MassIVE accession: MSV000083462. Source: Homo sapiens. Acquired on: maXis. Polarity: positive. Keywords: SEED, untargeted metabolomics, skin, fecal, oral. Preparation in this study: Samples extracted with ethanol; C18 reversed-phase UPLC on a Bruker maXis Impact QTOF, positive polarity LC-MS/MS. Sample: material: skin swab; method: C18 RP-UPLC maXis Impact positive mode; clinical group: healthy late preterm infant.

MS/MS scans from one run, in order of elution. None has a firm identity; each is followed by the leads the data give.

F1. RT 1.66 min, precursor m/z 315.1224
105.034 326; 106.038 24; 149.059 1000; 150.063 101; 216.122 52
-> Tentatively Diethylene glycol dibenzoate, O=C(OCCOCCOC(=O)c1ccccc1)c1ccccc1 (C18H18O5, [M+H]+). Confidence 0.56.
Possible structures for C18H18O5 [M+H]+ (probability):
Diethylene glycol dibenzoate, O=C(OCCOCCOC(=O)c1ccccc1)c1ccccc1 0.56
not listed 0.44
Peaks:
149.059: C9H9O2+ (C9H10O3 lost)
105.034: C7H5O+

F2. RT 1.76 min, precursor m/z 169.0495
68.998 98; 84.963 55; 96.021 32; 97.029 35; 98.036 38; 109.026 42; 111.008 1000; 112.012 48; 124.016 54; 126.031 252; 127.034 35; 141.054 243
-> Tentatively 2,6-Dimethoxyquinone, COC1=CC(=O)C=C(OC)C1=O (C8H8O4, [M+H]+). Likely class: Organooxygen compounds. Confidence 0.60.
Possible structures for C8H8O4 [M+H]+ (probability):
2,6-Dimethoxyquinone, COC1=CC(=O)C=C(OC)C1=O 0.60
2,5-Dimethoxy-1,4-benzoquinone, COC1=CC(=O)C(OC)=CC1=O 0.14
4,5-dimethoxycyclohexa-3,5-diene-1,2-dione, COC1=CC(=O)C(=O)C=C1OC 0.05
3,5-dimethoxycyclohexa-3,5-diene-1,2-dione, COC1=CC(=O)C(=O)C(OC)=C1 0.04
not listed 0.17
Peaks:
141.054: C7H9O3+ (CO lost)
111.008: C5H3O3+ (C3H6O lost)
68.998: C3HO2+ (C5H8O2 lost)

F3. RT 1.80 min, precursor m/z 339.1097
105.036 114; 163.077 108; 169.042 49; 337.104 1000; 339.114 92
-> Tentatively Diethylene glycol dibenzoate, O=C(OCCOCCOC(=O)c1ccccc1)c1ccccc1 (C18H18O5, [M+Na]+). The selected precursor is its M+2 isotope peak. Confidence 0.64.

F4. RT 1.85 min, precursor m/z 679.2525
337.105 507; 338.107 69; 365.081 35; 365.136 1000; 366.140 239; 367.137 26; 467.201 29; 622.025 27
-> Ranked ion formulas (unconfirmed): C40H39O10+ (95% of fragment height). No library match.

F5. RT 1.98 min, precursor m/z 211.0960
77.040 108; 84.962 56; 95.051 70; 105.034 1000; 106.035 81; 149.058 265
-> Tentatively 2-(2-Hydroxyethoxy)ethyl benzoate, O=C(OCCOCCO)c1ccccc1 (C11H14O4, [M+H]+). Likely class: Benzene and substituted derivatives. Confidence 0.55.
Possible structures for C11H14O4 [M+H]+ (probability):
2-(2-Hydroxyethoxy)ethyl benzoate, O=C(OCCOCCO)c1ccccc1 0.55
not listed 0.45
Peaks:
149.058: C9H9O2+ (C2H6O2 lost)
105.034: C7H5O+ (C4H10O3 lost)
95.051: C6H7O+ (C5H8O3 lost)
77.040: C6H5+ (C5H10O4 lost)

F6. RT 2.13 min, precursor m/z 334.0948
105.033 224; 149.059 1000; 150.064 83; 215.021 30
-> Ranked ion formulas (unconfirmed): C11H21NNaO7S+ (100% of fragment height). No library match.

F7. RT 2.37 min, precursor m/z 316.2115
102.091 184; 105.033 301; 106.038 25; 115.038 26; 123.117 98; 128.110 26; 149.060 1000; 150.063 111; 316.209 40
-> Likely formula C16H29NO5 ([M+H]+, ion C16H30NO5+). This scan alone may not settle the call. Confidence 0.84.
Possible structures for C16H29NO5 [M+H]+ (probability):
COC(=O)CCC(=O)OCCN1C(C)(C)CC(O)CC1(C)C 0.09
CC1(C)CC(OC(=O)CCCC(=O)O)CC(C)(C)N1CCO (in silico) 0.03
not listed 0.88
Peaks:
316.209: precursor
149.060: C9H9O2+ (C7H21NO3 lost)
123.117: C9H15+ (C7H15NO5 lost)
105.033: C7H5O+
102.091: C5H12NO+

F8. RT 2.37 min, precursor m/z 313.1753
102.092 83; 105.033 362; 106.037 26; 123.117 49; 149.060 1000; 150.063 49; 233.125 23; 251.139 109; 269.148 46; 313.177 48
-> Ranked ion formulas (unconfirmed): C15H25N2O5+ (92% of fragment height). The first would be C15H24N2O5 as [M+H]+. Under C15H25N2O5+: main product ions: 269.148 C13H21N2O4+, 251.139 C13H19N2O3+, 149.060 C9H9O2+, 123.117 C9H15+, 105.033 C7H5O+, 102.092 C5H12NO+. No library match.

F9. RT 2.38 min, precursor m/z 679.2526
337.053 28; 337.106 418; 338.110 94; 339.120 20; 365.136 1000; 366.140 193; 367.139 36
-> Ranked ion formulas (unconfirmed): C40H39O10+ (100% of fragment height). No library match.

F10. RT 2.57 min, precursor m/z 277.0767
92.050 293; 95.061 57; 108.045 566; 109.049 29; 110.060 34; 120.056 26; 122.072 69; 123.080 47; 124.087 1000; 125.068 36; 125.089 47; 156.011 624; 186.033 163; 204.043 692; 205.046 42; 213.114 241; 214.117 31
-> Likely formula C12H12N4O2S ([M+H]+, ion C12H13N4O2S+). Likely class: Benzene and substituted derivatives. Confidence 0.86.
Peaks:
213.114: C12H13N4+ (O2S lost)
186.033: C6H8N3O2S+ (C6H5N lost)
156.011: C6H6NO2S+ (C6H7N3 lost)
124.087: C6H10N3+ (C6H3NO2S lost)
123.080: C8H11O+ (C4H2N4OS lost)
122.072: C6H8N3+ (C6H5NO2S lost)
108.045: C6H6NO+ (C6H7N3OS lost)
95.061: C5H7N2+ (C7H6N2O2S lost)
92.050: C6H6N+ (C6H7N3O2S lost)

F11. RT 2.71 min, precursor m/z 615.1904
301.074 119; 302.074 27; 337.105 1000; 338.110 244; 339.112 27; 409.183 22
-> Ranked ion formulas (unconfirmed): C27H35O16+ (100% of fragment height). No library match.

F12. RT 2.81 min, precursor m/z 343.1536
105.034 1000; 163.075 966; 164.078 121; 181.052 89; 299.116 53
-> Tentatively Di(propylene glycol) dibenzoate, CC(COCC(C)OC(=O)c1ccccc1)OC(=O)c1ccccc1 (C20H22O5, [M+H]+). Likely class: Benzene and substituted derivatives. Confidence 0.60.
Possible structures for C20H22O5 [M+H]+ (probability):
Di(propylene glycol) dibenzoate, CC(COCC(C)OC(=O)c1ccccc1)OC(=O)c1ccccc1 0.60
2-(2-benzoyloxypropoxy)propyl benzoate, CC(COC(=O)c1ccccc1)OCC(C)OC(=O)c1ccccc1 0.11
3-(3-benzoyloxypropoxy)propyl benzoate, O=C(OCCCOCCCOC(=O)c1ccccc1)c1ccccc1 0.10
2-(1-benzoyloxypropan-2-yloxy)propyl benzoate, CC(COC(=O)c1ccccc1)OC(C)COC(=O)c1ccccc1 0.09
not listed 0.10
Peaks:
163.075: C10H11O2+ (C10H12O3 lost)
105.034: C7H5O+

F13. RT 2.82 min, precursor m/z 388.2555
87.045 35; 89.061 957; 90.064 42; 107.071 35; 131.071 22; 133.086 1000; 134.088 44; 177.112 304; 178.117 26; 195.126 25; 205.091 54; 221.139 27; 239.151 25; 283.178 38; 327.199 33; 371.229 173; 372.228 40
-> [M+NH4]+ of C16H34O9, probably Octaethylene glycol, OCCOCCOCCOCCOCCOCCOCCOCCO. Likely class: Organooxygen compounds. Confidence 0.89.
Possible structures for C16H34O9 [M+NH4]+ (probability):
Octaethylene glycol, OCCOCCOCCOCCOCCOCCOCCOCCO 0.89
not listed 0.11
Peaks:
371.229: C16H35O9+ (NH3 lost)
177.112: C8H17O4+ (*CCOCCOCCOCCO)
133.086: C6H13O3+ (*CCOCCOCCO)
89.061: C4H9O2+ (*CCOCCO)

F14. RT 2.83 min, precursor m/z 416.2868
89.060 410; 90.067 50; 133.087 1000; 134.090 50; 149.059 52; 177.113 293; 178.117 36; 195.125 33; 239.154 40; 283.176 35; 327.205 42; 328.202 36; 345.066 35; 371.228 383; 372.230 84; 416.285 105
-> Likely formula C18H38O9 ([M+NH4]+, ion C18H42NO9+). Likely class: Organooxygen compounds. Confidence 0.83.
Possible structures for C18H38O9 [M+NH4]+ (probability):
3,6,9,12,15,18,21,24-octaoxahexacosan-1-ol, CCOCCOCCOCCOCCOCCOCCOCCOCCO 0.41
not listed 0.59
Peaks:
416.285: precursor
371.228: C16H35O9+ (C2H7N lost)
177.113: C8H17O4+
149.059: C9H9O2+
133.087: C6H13O3+
89.060: C4H9O2+

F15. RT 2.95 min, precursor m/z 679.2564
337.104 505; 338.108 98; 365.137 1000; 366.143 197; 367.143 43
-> Ranked ion formulas (unconfirmed): C33H43O15+ (100% of fragment height). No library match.

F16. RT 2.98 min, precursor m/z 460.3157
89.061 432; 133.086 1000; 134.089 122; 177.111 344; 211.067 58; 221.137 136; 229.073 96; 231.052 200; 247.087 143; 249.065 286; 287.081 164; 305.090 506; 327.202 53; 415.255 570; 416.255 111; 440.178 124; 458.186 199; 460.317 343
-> Likely formula C20H42O10 ([M+NH4]+, ion C20H46NO10+). Likely class: Organooxygen compounds. Confidence 0.77.
Possible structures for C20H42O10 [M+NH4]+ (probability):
PEG-10EO, CCOCCOCCOCCOCCOCCOCCOCCOCCOCCO 0.13
CCC(O)COCCOCCOCCOCCOCCOCCOCCOCCO 0.05
not listed 0.82
Peaks:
460.317: precursor
416.255: C17H38NO10+ (C3H8 lost)
415.255: C18H39O10+ (C2H7N lost)
327.202: C14H31O8+ (C6H15NO2 lost)
229.073: C10H13O6+
221.137: C10H21O5+
177.111: C8H17O4+
133.086: C6H13O3+
89.061: C4H9O2+

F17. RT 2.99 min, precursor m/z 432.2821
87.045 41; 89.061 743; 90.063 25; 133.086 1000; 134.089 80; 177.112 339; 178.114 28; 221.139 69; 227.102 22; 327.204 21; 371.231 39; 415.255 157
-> [M+NH4]+ of C18H38O10, probably Nonaethylene glycol, OCCOCCOCCOCCOCCOCCOCCOCCOCCO. Likely class: Organooxygen compounds. Confidence 0.88.
Possible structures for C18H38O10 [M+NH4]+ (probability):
Nonaethylene glycol, OCCOCCOCCOCCOCCOCCOCCOCCOCCO 0.88
not listed 0.12
Peaks:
415.255: C18H39O10+ (NH3 lost)
221.139: C10H21O5+ (*CCOCCOCCOCCOCCO)
177.112: C8H17O4+ (*CCOCCOCCOCCO)
133.086: C6H13O3+ (*CCOCCOCCO)
89.061: C4H9O2+ (*CCOCCO)
87.045: C4H7O2+

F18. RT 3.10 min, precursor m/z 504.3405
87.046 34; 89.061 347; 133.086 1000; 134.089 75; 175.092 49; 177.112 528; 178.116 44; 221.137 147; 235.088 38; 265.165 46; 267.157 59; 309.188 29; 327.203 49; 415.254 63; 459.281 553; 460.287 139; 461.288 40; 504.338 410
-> Tentatively CCOCCOCCOCCOCCOCCOCCOCCOCCOCCOCCO (C22H46O11, [M+NH4]+). Likely class: Organooxygen compounds. Confidence 0.61.
Possible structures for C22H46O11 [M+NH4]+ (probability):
CCOCCOCCOCCOCCOCCOCCOCCOCCOCCOCCO 0.61
OCCOCCOCCOCCOCCCCOCCOCCOCCOCCOCCO 0.03
not listed 0.36
Peaks:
504.338: precursor
459.281: C20H43O11+ (C2H7N lost)
415.254: C18H39O10+ (C4H11NO lost)
327.203: C14H31O8+ (C8H19NO3 lost)
267.157: C15H23O4+
265.165: C12H25O6+
221.137: C10H21O5+
177.112: C8H17O4+
133.086: C6H13O3+
89.061: C4H9O2+

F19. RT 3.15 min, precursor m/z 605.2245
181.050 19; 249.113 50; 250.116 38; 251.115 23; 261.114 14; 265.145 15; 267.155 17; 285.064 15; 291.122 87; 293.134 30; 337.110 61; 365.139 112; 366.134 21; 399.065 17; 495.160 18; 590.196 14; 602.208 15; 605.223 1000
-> [M+Na]+ of C28H38O13; a weak lead is Lyoniresinol 9'-glucoside, COc1cc(C2c3c(cc(OC)c(O)c3OC)CC(CO)C2COC2OC(CO)C(O)C(O)C2O)cc(OC)c1O or something close to it. Likely class: Lignan glycosides. Confidence 0.70.
Possible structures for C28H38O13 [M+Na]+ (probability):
Lyoniresinol 9'-glucoside, COc1cc(C2c3c(cc(OC)c(O)c3OC)CC(CO)C2COC2OC(CO)C(O)C(O)C2O)cc(OC)c1O 0.70
Lyoniresinol 9-glucoside, COc1cc(C2c3c(cc(OC)c(O)c3OC)CC(COC3OC(CO)C(O)C(O)C3O)C2CO)cc(OC)c1O 0.03
not listed 0.27
Peaks:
605.223: precursor
285.064: C12H13O8+
267.155: C13H24NaO4+
265.145: C15H21O4+
261.114: C15H17O4+
251.115: C10H19O7+
181.050: C9H9O4+

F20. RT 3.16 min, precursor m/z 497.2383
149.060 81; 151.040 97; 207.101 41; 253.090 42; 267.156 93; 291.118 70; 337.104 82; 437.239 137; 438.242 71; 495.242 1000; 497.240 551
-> Ion formula probably C20H42KO11+. Another ion of the same compound would help confirm this. Some main peaks are unassigned, so the spectrum may be mixed.

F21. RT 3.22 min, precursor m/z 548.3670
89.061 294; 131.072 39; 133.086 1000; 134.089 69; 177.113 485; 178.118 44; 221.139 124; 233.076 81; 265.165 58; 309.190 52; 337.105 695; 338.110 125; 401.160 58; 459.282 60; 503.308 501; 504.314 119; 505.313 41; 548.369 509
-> Likely formula C24H50O12 ([M+NH4]+, ion C24H54NO12+). Likely class: Organooxygen compounds. Confidence 0.76.
Possible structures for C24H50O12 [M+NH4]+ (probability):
CCOCCOCCOCCOCCOCCOCCOCCOCCOCCOCCOCCO (in silico) 0.17
not listed 0.83
Peaks:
548.369: precursor
503.308: C22H47O12+ (C2H7N lost)
459.282: C20H43O11+ (C4H11NO lost)
265.165: C12H25O6+
221.139: C10H21O5+
177.113: C8H17O4+
133.086: C6H13O3+
89.061: C4H9O2+

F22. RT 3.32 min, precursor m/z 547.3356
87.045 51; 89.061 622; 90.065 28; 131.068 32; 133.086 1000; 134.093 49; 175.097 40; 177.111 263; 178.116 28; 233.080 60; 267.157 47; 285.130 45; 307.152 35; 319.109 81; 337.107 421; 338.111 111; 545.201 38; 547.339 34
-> [M+H]+ of C24H50O13, probably dodecaethylene glycol, OCCOCCOCCOCCOCCOCCOCCOCCOCCOCCOCCOCCO. Likely class: Organooxygen compounds. Confidence 0.77.
Possible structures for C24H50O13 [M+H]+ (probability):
dodecaethylene glycol, OCCOCCOCCOCCOCCOCCOCCOCCOCCOCCOCCOCCO 0.77
not listed 0.23
Peaks:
547.339: precursor
267.157: C15H23O4+
233.080: C13H13O4+
177.111: C8H17O4+ (*CCOCCOCCOCCO)
175.097: C8H15O4+
133.086: C6H13O3+ (*CCOCCOCCO)
89.061: C4H9O2+ (*CCOCCO)
87.045: C4H7O2+

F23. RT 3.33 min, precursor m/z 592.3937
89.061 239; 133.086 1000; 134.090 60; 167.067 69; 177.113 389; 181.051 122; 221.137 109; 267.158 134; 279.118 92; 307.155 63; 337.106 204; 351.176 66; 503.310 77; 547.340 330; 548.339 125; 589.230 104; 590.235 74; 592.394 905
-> [M+NH4]+ of C26H54O13; a weak lead is OCCOCCOCCOCCOCCOCCCCOCCOCCOCCOCCOCCOCCO or something close to it. Likely class: Organooxygen compounds. Confidence 0.51.
Possible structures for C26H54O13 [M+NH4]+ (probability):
CCOCCOCCOCCOCCOCCOCCOCCOCCOCCOCCOCCOCCO 0.30
OCCOCCOCCOCCOCCOCCCCOCCOCCOCCOCCOCCOCCO 0.13
not listed 0.57
Peaks:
592.394: precursor
547.340: C24H51O13+ (C2H7N lost)
503.310: C22H47O12+ (C4H11NO lost)
307.155: C17H23O5+
267.158: C15H23O4+
221.137: C10H21O5+
181.051: C9H9O4+
177.113: C8H17O4+
133.086: C6H13O3+
89.061: C4H9O2+

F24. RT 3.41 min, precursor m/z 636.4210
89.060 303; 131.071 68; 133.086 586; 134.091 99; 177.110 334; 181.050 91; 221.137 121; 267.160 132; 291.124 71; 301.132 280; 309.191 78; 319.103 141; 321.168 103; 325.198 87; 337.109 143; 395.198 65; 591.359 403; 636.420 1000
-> Ion formula probably C28H62NO14+. This scan alone may not settle the call. Confidence 0.72.
Peaks:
636.420: precursor
591.359: C26H55O14+ (C2H7N lost)
321.168: C18H25O5+
319.103: C13H19O9+
309.191: C14H29O7+
291.124: C16H19O5+
267.160: C15H23O4+
221.137: C10H21O5+
181.050: C9H9O4+
177.110: C8H17O4+
133.086: C6H13O3+
131.071: C6H11O3+
89.060: C4H9O2+

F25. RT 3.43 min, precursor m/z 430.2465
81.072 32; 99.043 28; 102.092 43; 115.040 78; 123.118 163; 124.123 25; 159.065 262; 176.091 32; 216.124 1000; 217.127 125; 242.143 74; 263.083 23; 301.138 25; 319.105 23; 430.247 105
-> [M+H]+ of C21H35NO8, probably COC(=O)CCC(=O)OCCN1C(C)(C)CC(OC(=O)CCC(=O)OC)CC1(C)C. Likely class: Carboxylic acids and derivatives. Confidence 0.78.
Possible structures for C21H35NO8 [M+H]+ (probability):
COC(=O)CCC(=O)OCCN1C(C)(C)CC(OC(=O)CCC(=O)OC)CC1(C)C 0.78
not listed 0.22
Peaks:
430.247: precursor
216.124: C10H18NO4+
159.065: C7H11O4+ (*CCOC(=O)CCC(=O)OC)
123.118: C9H15+
115.040: C5H7O3+ (*C(=O)CCC(=O)OC)
102.092: C5H12NO+
